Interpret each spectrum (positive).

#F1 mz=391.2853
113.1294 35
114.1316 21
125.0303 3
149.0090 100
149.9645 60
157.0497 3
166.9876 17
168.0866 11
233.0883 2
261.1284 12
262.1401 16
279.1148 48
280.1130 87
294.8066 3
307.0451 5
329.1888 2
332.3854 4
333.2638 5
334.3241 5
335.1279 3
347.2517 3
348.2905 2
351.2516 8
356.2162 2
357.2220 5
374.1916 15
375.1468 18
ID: Best ion formula, uncertain: C24H39O4+. This scan alone may not settle the call. Much of the strong signal is not assigned to this ion. tR 856 s.

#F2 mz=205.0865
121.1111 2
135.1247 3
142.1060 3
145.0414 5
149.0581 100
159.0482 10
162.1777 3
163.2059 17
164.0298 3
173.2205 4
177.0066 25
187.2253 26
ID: Best ion formula, uncertain: C12H13O3+. This scan alone may not settle the call. Much of the strong signal is not assigned to this ion. tR 842 s.

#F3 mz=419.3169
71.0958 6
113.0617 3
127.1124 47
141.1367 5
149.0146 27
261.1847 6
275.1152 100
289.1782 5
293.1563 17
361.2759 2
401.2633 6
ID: Best ion formula, uncertain: C26H43O4+. This scan alone may not settle the call. Much of the strong signal is not assigned to this ion. tR 843 s.

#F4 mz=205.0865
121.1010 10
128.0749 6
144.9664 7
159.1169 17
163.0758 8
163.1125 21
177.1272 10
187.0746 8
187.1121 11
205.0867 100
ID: Precursor loses C2H2O to 163.0758. Composition C12H13O3+; not identified further. This scan alone may not settle the call. tR 841 s.

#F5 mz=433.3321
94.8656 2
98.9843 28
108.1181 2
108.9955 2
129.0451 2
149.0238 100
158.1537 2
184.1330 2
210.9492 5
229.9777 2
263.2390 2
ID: Best ion formula, uncertain: C27H45O4+. (p = 0.58). tR 832 s.
Possible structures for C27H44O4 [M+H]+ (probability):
- 2-O-decyl 1-O-nonyl benzene-1,2-dicarboxylate, CCCCCCCCCCOC(=O)c1ccccc1C(=O)OCCCCCCCCC (16%)
- not listed (84%)

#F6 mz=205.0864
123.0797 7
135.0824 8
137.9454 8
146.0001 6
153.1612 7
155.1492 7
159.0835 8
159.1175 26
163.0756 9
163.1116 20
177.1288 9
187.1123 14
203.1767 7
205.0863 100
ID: Precursor loses C2H2O to 163.0756. Best ion formula, uncertain: C12H13O3+. This scan alone may not settle the call. tR 870 s.

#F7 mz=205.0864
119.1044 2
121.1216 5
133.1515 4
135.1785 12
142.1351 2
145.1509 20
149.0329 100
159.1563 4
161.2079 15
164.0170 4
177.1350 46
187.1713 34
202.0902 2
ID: Best ion formula, uncertain: C12H13O3+. This scan alone may not settle the call. Much of the strong signal is not assigned to this ion. tR 861 s.

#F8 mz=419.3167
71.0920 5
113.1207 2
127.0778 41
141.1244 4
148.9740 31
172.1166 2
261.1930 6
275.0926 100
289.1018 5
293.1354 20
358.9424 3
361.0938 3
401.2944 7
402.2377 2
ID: Best ion formula, uncertain: C26H43O4+. This scan alone may not settle the call. Much of the strong signal is not assigned to this ion. tR 852 s.

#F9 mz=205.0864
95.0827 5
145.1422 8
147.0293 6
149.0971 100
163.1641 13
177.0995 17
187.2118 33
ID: Best ion formula, uncertain: C12H13O3+. (p = 0.61). tR 871 s.
Possible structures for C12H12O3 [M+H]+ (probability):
- 4-ethyl-7-methoxycoumarin, CCc1cc(=O)oc2cc(OC)ccc12 (34%)
- not listed (66%)

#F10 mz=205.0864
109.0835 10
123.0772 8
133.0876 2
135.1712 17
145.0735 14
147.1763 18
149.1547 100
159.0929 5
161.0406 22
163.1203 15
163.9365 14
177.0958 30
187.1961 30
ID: Composition C12H13O3+; not identified further. This scan alone may not settle the call. Much of the strong signal is not assigned to this ion. tR 851 s.

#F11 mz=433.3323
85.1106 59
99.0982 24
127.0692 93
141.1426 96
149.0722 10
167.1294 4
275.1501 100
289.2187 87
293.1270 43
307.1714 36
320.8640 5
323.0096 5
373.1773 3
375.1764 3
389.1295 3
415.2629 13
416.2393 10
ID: Best ion formula, uncertain: C27H45O4+. This scan alone may not settle the call. Much of the strong signal is not assigned to this ion. tR 841 s.

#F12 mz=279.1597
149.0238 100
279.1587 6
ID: Ion C16H23O4+, likely [M+H]+ of C16H22O4; structure open. (p = 0.85). tR 849 s.
Possible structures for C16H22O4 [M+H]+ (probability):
- Dibutyl phthalate, CCCCOC(=O)c1ccccc1C(=O)OCCCC (30%)
- Diisobutyl phthalate, CC(C)COC(=O)c1ccccc1C(=O)OCC(C)C (5%)
- Octyl hydrogen phthalate, CCCCCCCCOC(=O)c1ccccc1C(=O)O (5%)
- not listed (60%)

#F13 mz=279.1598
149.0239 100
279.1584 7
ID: Ion C16H23O4+, likely [M+H]+ of C16H22O4; structure open. (p = 0.85). tR 839 s.
Possible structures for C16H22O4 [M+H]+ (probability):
- Octyl hydrogen phthalate, CCCCCCCCOC(=O)c1ccccc1C(=O)O (28%)
- Diisobutyl phthalate, CC(C)COC(=O)c1ccccc1C(=O)OCC(C)C (5%)
- Dibutyl phthalate, CCCCOC(=O)c1ccccc1C(=O)OCCCC (5%)
- not listed (62%)

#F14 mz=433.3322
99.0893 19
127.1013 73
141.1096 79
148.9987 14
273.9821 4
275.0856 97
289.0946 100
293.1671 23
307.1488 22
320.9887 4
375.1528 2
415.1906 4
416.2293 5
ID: Best ion formula, uncertain: C27H45O4+. This scan alone may not settle the call. Much of the strong signal is not assigned to this ion. tR 870 s.

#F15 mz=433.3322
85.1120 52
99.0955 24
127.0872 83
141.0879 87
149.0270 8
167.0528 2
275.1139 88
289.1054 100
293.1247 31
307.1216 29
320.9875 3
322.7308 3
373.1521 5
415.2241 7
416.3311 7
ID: Best ion formula, uncertain: C27H45O4+. This scan alone may not settle the call. Much of the strong signal is not assigned to this ion. tR 850 s.

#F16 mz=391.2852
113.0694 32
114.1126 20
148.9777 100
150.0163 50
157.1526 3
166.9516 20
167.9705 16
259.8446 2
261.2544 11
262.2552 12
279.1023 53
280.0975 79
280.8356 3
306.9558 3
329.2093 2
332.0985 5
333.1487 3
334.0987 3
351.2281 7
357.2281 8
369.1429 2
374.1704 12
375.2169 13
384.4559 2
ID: Composition C24H39O4+; not identified further. This scan alone may not settle the call. Much of the strong signal is not assigned to this ion. tR 835 s.

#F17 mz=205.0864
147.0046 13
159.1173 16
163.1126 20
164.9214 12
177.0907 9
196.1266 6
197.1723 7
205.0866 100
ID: Precursor loses CO to 177.0907. Best ion formula, uncertain: C12H13O3+. This scan alone may not settle the call. tR 860 s.

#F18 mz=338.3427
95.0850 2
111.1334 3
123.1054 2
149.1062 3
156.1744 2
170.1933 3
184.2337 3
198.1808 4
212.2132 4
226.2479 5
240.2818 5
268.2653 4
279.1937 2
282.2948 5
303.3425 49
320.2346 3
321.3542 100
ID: Best ion formula, uncertain: C22H44NO+. This scan alone may not settle the call. Much of the strong signal is not assigned to this ion. tR 838 s.

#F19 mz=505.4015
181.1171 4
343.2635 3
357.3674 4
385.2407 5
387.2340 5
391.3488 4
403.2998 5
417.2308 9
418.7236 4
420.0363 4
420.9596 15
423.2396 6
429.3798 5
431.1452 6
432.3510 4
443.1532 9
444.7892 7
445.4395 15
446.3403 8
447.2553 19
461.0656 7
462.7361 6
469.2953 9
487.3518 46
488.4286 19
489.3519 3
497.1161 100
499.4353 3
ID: Best ion formula, uncertain: C30H53N2O4+. This scan alone may not settle the call. Much of the strong signal is not assigned to this ion. tR 878 s.

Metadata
MS platform: LTQ Velos ETD
Study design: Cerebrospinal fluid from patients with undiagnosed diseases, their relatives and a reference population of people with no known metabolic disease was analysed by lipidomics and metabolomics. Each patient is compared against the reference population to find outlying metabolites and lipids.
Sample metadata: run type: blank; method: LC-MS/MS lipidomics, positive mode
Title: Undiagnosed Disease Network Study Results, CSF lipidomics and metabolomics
